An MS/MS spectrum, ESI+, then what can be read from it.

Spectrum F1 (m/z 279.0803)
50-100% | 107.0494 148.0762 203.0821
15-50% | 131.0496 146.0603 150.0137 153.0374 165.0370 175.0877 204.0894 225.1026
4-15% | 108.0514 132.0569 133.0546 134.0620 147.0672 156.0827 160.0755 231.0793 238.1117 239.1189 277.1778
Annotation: Tentative composition C13H15N2O3S+. tR 4.4 min.
Candidates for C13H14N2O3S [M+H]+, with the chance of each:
- O=C(O)C1CSC(Cc2c[nH]c3ccc(O)cc23)N1 (0.38)
- COc1ccccc1C=C1NC(=O)N(CCS)C1=O (0.06)
- none of these (0.56)
Fragment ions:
- 107.0494 C7H7O+ (loss of C6H8N2O2S)
- 131.0496 C9H7O+ (loss of C4H8N2O2S)
- 146.0603 C9H8NO+ (loss of C4H7NO2S)
- 148.0762 C9H10NO+ (loss of C4H5NO2S)
- 153.0374 C8H9OS+ (loss of C5H6N2O2)
- 160.0755 C10H10NO+ (loss of C3H5NO2S)
- 165.0370 C9H9OS+ (loss of C4H6N2O2)
- 175.0877 C10H11N2O+ (loss of C3H4O2S)
- 203.0821 C11H11N2O2+ (loss of C2H4OS)

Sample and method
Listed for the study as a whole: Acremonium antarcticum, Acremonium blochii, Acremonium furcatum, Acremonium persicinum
Instrument: impact HD
Study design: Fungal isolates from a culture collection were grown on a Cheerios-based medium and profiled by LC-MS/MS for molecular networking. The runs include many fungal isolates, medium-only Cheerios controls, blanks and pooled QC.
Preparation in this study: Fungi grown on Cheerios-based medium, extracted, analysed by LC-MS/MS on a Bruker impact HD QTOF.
Medium: Cheerios-based medium
Method: LC-MS/MS, Bruker impact HD
Title: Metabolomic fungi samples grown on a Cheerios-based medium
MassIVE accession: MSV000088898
